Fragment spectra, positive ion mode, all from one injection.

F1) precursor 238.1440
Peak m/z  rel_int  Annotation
178.1227  1000  C11H16NO+
238.1437  798  precursor
179.1283  93
123.0820  62
95.0864  55  C7H11+
109.0657  53  C7H9O+
109.1021  43  C8H13+
Result: Composition C13H20NO3+; not identified further. A better scan would help confirm this. (p = 0.97). tR 4.1 min.

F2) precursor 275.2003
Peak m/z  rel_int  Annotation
275.2000  1000  precursor
133.1013  488  C10H13+
105.0700  379  C8H9+
119.0855  349  C9H11+
147.1169  315  C11H15+
91.0551  268  C7H7+
213.0831  210
81.0708  204  C6H9+
231.0938  195
84.9605  194
210.9540  186
145.1025  179
93.0708  177  C7H9+
95.0863  102  C7H11+
230.9604  95
161.1344  90
131.0869  90
79.0549  89  C6H7+
121.1024  83
228.9637  83
235.1705  70  C15H23O2+
135.1176  70  C10H15+
235.1318  66
109.1023  61
229.2024  56
149.0971  55  C10H13O+
257.1940  52
107.0866  50
Result: Composition C18H27O2+; not identified further. A better scan would help confirm this. (p = 0.98). tR 4.1 min.

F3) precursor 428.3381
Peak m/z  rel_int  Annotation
272.2218  1000  C15H30NO3+
254.2115  253  C15H28NO2+
273.2252  217
428.3376  112  precursor
410.3266  81  C24H44NO4+
255.2153  45
Result: Tentative composition C24H46NO5+. A better scan would help confirm this. (p = 0.82). tR 4.1 min.

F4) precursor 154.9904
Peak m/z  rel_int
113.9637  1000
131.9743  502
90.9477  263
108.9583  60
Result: Likely inorganic or metal-containing ion. (p = 0.80). tR 4.1 min.

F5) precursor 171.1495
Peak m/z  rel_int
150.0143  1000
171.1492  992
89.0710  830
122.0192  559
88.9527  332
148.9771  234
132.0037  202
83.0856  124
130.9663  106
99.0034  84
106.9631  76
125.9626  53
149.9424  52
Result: Tentative composition C9H19N2O+. Possibly formed in the source. Some main peaks are unassigned, so the spectrum may be mixed. tR 4.1 min.

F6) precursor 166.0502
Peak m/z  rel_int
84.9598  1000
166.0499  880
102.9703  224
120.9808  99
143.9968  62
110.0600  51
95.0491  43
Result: Likely calcium adduct ion: CaC2H12N3O3+. (p = 0.59). tR 4.1 min.

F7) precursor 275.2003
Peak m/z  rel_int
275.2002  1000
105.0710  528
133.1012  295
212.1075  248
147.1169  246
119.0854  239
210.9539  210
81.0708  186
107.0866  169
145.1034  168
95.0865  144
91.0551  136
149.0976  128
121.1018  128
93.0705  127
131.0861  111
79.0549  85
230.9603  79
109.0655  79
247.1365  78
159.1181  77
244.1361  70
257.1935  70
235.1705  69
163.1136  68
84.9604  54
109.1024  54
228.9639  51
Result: Composition C18H27O2+; not identified further. A better scan would help confirm this. tR 4.2 min.

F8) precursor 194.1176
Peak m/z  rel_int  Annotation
194.1176  1000  precursor
135.0440  532  C8H7O2+
178.0499  208
150.0537  131
113.9637  108
131.9742  60
136.0476  50
107.0490  43  C7H7O+
141.0565  39
159.0674  36
166.0497  29
81.0700  24  C6H9+
93.0699  23  C7H9+
Result: Tentative composition C11H16NO2+. (p = 0.79). tR 4.2 min.

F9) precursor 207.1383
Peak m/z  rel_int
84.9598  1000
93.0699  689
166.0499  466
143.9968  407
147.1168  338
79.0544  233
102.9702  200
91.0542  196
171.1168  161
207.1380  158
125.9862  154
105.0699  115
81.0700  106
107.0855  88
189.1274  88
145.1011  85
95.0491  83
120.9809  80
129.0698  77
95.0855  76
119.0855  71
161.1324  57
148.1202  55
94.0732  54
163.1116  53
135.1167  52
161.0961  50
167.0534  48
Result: Composition C13H19O2+; not identified further. Some main peaks are unassigned, so the spectrum may be mixed. tR 4.2 min.

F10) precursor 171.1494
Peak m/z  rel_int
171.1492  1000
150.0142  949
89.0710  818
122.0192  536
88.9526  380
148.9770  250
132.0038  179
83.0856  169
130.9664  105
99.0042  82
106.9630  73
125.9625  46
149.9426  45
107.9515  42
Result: Tentative composition C9H19N2O+. This spectrum alone may not be enough to confirm it. Some main peaks are unassigned, so the spectrum may be mixed. tR 4.3 min.

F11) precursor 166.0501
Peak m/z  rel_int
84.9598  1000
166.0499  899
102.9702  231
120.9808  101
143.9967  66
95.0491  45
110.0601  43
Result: Likely calcium adduct ion: CaC2H12N3O3+. (p = 0.59). tR 4.4 min.

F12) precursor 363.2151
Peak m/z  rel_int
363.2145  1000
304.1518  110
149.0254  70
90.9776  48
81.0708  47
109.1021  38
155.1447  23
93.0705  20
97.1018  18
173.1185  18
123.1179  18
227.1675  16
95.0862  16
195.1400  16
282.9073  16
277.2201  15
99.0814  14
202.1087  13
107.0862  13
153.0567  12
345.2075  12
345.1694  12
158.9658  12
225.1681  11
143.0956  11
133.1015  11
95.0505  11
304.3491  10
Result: Small ions: 133.1015 C10H13+, 107.0862 C8H11+, 97.1018 C7H13+, 95.0862 C7H11+, 93.0705 C7H9+. tR 4.4 min.

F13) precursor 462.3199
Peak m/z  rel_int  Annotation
320.2217  1000  C19H30NO3+
105.0699  821  C8H9+
136.0617  331
462.3165  290  precursor
121.0648  233  C8H9O+
321.2251  226
444.3098  172  C27H42NO4+
288.1955  145  C18H26NO2+
336.2169  135  C19H30NO4+
306.2055  128  C18H28NO3+
164.1092  78
106.0745  78
445.3227  67
262.1839  57
320.1876  57
Result: Tentative composition C27H44NO5+. (p = 0.63). tR 4.4 min.

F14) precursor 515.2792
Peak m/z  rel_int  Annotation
112.9999  1000
329.2467  618
403.2867  583
179.1459  254
135.0821  213
358.2050  210
107.0864  181  C8H11+
187.0382  176  C11H7O3+
403.2448  121
347.2618  117  C19H39O3S+
81.0706  106  C6H9+
291.1966  100  C18H27O3+
95.0863  99  C7H11+
177.1290  94
404.2931  88
147.1188  78
163.1132  78
173.0981  77
119.0867  76
109.0658  75  C7H9O+
157.1025  75
185.1338  74
173.1348  73
397.0623  70
330.2534  69
325.0695  69
123.0817  68
105.0707  67  C8H9+
Result: Tentative composition C28H44NaO5S+. Another ion of the same compound would help confirm this. (p = 0.77). tR 4.4 min.

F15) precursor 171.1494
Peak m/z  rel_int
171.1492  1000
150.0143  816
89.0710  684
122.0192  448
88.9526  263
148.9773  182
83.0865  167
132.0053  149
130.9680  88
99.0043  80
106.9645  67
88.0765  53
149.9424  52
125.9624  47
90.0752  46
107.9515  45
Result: Tentative composition C9H19N2O+. This spectrum alone may not be enough to confirm it. Some main peaks are unassigned, so the spectrum may be mixed. tR 4.4 min.

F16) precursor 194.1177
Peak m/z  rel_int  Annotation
194.1175  1000  precursor
135.0440  572  C8H7O2+
178.0498  236
150.0549  161  C8H8NO2+
113.9637  112
136.0475  57
131.9744  54
107.0491  39  C7H7O+
166.0500  32
Result: Likely formula C11H15NO2 ([M+H]+, ion C11H16NO2+). (p = 0.74). tR 4.4 min.

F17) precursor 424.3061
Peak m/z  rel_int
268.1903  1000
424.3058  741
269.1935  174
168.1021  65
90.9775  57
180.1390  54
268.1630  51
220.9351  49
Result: Ranked ion formulas (unconfirmed): C24H42NO5+ (score 0.70, explains 47%). Assuming C24H42NO5+: peaks explained: 268.1903 C15H26NO3+, 180.1390 C11H18NO+, 168.1021 C9H14NO2+. tR 4.4 min.

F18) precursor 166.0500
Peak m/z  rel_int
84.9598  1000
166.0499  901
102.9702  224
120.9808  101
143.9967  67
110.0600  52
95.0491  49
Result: Likely calcium adduct ion: CaC2H12N3O3+. (p = 0.59). tR 4.5 min.

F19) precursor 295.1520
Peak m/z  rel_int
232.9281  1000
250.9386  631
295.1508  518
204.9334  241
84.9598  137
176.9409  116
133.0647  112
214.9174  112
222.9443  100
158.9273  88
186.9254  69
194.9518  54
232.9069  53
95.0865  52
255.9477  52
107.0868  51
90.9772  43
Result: Likely formula C14H24O5 ([M+Na]+, ion C14H24NaO5+). Some main peaks are unassigned, so the spectrum may be mixed. tR 4.5 min.

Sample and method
Source: Zea mays with Bacillus subtilis
Instrument: Q-Exactive
Study design: Corn tissue was incubated with Bacillus subtilis and compared with untreated control corn. Plant tissues were dissected and extracted with methanol for untargeted LC-MS/MS profiling, with samples arranged in multi-well plates.
Preparation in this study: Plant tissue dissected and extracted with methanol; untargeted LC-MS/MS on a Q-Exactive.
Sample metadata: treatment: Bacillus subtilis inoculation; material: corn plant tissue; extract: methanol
Dataset: Corn-Bacillus Interaction V
Repository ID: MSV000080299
